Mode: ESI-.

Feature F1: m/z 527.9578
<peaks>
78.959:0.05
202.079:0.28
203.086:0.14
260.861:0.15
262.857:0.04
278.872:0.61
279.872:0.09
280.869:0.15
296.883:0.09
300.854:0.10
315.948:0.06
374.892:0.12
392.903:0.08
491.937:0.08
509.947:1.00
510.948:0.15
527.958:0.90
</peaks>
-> Likely inorganic or metal-containing ion. (p = 0.80). Retention 372 s. CE 30.

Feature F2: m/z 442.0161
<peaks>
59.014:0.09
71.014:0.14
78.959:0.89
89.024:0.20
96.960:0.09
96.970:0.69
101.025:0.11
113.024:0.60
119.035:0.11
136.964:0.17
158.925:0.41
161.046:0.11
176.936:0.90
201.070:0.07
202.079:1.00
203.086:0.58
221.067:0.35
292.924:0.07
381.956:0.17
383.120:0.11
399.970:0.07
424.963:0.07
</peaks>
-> Best ion formula, uncertain: C10H14N5O11P2-. (p = 0.65) The spectrum may be mixed. Retention 374 s. CE 30.
Ranked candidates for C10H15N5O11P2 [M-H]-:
  13% Nc1ncnc2c1ncn2C1OC(C(O)OP(=O)(O)OP(=O)(O)O)C(O)C1O
  11% Guanosine diphosphate, Nc1nc(=O)c2ncn(C3OC(COP(=O)(O)OP(=O)(O)O)C(O)C3O)c2[nH]1
  76% something else
Peak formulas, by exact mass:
  399.970 C7H8N5O11P2- (C3H6 lost)
  136.964 C2H2O5P-
  113.024 C5H5O3-
  101.025 C4H5O3-
  96.970 H2O4P-
  89.024 C3H5O3-
  78.959 O3P-
  71.014 C3H3O2-
  59.014 C2H3O2-

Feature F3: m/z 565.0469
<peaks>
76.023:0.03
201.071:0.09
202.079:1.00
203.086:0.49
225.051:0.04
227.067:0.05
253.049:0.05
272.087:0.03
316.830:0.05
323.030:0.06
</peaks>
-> Likely formula C15H24N2O17P2 ([M-H]-, ion C15H23N2O17P2-). (p = 0.74) The spectrum may be mixed. Retention 361 s. CE 30.
Ranked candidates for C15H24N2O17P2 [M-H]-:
  30% Uridine diphosphate glucose, O=c1nc(O)ccn1C1OC(COP(=O)(O)OP(=O)(O)OC2OC(CO)C(O)C(O)C2O)C(O)C1O
  70% something else
Peak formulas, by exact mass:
  253.049 C8H14O7P-
  227.067 C9H11N2O5-
  225.051 C9H9N2O5-

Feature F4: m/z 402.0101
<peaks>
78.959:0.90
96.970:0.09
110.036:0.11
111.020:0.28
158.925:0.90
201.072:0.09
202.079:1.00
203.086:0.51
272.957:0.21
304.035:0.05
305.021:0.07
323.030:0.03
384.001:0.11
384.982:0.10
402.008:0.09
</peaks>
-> Ion formula C9H14N3O11P2-; adduct and structure open. Some main peaks are unassigned, so the spectrum may be mixed. Retention 366 s. CE 30.

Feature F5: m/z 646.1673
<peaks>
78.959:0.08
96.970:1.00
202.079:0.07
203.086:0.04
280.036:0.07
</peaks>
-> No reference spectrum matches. Ranked ion formulas (unconfirmed): C23H38NO16P2- (score 0.85, explains 100%). If right, neutral C23H39NO16P2, [M-H]-. Under C23H38NO16P2-: assigned ions: 280.036 C5H16NO8P2-, 96.970 H2O4P-, 78.959 O3P-. Retention 371 s. CE 30.

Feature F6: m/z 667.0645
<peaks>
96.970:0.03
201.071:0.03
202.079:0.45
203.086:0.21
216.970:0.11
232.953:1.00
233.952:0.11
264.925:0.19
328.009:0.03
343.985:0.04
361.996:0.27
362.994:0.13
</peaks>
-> Likely inorganic or metal-containing ion. (p = 0.80). Retention 356 s. CE 30.

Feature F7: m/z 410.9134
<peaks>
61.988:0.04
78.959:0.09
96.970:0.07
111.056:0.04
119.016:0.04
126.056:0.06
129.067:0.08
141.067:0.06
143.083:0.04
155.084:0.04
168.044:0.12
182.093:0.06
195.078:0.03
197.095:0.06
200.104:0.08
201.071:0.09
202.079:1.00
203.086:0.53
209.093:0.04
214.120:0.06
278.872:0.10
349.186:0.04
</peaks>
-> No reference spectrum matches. Formula: undetermined. Precursor loses C5H8O4 to 278.872. Retention 369 s. CE 30.

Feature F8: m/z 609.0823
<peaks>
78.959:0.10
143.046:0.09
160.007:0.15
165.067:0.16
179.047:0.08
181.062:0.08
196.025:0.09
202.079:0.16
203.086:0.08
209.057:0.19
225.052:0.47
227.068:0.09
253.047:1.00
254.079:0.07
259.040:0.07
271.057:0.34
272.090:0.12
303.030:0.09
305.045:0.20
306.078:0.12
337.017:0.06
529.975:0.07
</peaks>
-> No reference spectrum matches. Formula: undetermined. Retention 359 s. CE 30.

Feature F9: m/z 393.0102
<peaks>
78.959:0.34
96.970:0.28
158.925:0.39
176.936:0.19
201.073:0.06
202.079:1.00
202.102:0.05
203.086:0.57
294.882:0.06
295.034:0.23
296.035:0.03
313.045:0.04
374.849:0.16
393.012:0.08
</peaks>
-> Likely inorganic or metal-containing ion. A better scan would help confirm this. (p = 0.78). Retention 356 s. CE 30.

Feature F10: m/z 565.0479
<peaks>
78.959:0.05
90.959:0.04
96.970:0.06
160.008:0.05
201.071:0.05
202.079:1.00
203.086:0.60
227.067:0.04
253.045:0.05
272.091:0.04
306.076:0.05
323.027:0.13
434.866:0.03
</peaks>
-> Likely formula C15H24N2O17P2 ([M-H]-, ion C15H23N2O17P2-). (p = 0.74). Retention 355 s. CE 30.
Ranked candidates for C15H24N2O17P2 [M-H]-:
  30% Uridine diphosphate glucose, O=c1nc(O)ccn1C1OC(COP(=O)(O)OP(=O)(O)OC2OC(CO)C(O)C(O)C2O)C(O)C1O
  70% something else
Peak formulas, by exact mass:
  253.045 C3H14N2O9P-
  96.970 H2O4P-
  90.959 CO3P-
  78.959 O3P-

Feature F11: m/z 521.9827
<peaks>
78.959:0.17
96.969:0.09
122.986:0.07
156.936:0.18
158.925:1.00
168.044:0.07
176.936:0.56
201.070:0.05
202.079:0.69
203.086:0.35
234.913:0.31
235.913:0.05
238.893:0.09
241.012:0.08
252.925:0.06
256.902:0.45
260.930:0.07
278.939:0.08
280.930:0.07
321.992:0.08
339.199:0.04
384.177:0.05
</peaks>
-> Likely formula C10H16N5O14P3 ([M-H]-, ion C10H15N5O14P3-). Some main peaks are unassigned, so the spectrum may be mixed. Retention 370 s. CE 30.

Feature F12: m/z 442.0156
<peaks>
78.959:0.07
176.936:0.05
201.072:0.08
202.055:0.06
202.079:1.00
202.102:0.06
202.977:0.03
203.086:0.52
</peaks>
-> Likely copper adduct ion: CuC14H19O12-. (p = 0.54). Retention 369 s. CE 30.

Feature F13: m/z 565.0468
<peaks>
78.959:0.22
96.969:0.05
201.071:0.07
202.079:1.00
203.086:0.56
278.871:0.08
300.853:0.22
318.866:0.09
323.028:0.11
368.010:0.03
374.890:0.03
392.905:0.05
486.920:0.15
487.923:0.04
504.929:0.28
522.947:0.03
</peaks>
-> Likely formula C15H24N2O17P2 ([M-H]-, ion C15H23N2O17P2-). Likely class: Pyrimidine nucleotides. (p = 0.72) The spectrum may be mixed. Retention 372 s. CE 30.
Ranked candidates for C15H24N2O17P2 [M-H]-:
  30% Uridine diphosphate glucose, O=c1nc(O)ccn1C1OC(COP(=O)(O)OP(=O)(O)OC2OC(CO)C(O)C(O)C2O)C(O)C1O
  70% something else
Peak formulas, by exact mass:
  323.028 C9H12N2O9P-
  96.969 H2O4P-
  78.959 O3P-

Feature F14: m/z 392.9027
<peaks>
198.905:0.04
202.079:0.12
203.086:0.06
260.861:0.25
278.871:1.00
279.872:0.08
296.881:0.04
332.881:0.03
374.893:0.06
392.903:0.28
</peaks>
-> Likely inorganic or metal-containing ion. (p = 0.80). Retention 373 s. CE 30.

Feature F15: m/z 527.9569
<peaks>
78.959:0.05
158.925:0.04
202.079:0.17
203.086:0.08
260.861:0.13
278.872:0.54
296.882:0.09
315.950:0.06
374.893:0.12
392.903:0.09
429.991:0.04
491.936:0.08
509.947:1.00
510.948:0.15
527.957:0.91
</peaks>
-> Likely inorganic or metal-containing ion. (p = 0.80). Retention 361 s. CE 30.

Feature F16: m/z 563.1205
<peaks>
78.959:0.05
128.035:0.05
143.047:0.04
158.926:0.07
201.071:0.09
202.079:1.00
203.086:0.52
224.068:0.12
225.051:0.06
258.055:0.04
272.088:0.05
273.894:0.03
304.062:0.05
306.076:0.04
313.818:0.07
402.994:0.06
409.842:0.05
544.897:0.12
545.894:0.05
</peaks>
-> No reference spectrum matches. Ranked ion formulas (unconfirmed): C30H19N4O8- (score 0.11, explains 71%). Retention 361 s. CE 30.

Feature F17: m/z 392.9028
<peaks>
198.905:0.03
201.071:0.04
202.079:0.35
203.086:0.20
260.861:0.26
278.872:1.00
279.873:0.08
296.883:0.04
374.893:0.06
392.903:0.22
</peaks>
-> Likely inorganic or metal-containing ion. A better scan would help confirm this. (p = 0.78). Retention 367 s. CE 30.

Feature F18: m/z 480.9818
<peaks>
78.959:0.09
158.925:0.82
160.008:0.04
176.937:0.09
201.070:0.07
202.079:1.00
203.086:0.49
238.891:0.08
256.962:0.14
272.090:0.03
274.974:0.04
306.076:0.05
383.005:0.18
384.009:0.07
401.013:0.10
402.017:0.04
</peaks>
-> Tentatively TTP, Cc1cn(C2CC(O)C(COP(=O)(O)OP(=O)(O)OP(=O)(O)O)O2)c(=O)[nH]c1=O (C10H17N2O14P3, [M-H]-). Retention 358 s. CE 30.

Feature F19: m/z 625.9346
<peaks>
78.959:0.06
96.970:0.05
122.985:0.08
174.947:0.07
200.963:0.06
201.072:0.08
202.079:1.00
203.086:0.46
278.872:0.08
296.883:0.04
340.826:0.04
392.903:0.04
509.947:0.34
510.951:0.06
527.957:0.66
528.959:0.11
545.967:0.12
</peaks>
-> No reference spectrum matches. Formula: undetermined. Precursor loses HPO3 to 545.967, H3PO4 to 527.957. Retention 367 s. CE 30.

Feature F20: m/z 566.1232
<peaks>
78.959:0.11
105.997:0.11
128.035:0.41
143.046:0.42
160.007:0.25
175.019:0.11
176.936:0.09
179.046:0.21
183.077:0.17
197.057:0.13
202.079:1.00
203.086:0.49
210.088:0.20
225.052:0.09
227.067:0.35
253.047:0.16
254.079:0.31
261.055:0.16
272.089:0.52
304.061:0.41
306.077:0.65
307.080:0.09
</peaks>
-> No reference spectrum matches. Ranked ion formulas (unconfirmed): C27H24N3O9S- (score 0.18, explains 94%). Retention 358 s. CE 30.

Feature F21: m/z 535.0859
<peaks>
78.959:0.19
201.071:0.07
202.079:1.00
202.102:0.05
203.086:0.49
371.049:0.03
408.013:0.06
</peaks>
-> Likely multiply charged ion. Another ion of the same compound would help confirm this. (p = 0.90). Retention 360 s. CE 30.

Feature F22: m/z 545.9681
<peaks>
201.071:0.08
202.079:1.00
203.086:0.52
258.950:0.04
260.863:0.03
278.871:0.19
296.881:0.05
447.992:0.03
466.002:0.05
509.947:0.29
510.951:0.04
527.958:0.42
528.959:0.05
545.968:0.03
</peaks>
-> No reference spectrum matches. Formula: undetermined. Precursor loses H2O to 527.958, 2 H2O to 509.947. Retention 367 s. CE 30.

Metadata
MS platform: Thermo Orbitrap Exploris 120
Run details: run type: pooled QC; material: Tumor cells; chromatography: HILIC; ACQUITY UPLC BEH Amide (150 x 2.1 mm, 1.7 μm)
Data set: Comparative Untargeted Metabolomics of TIGAR-Knockout and Control HT29 CL.16E Cells
Accession: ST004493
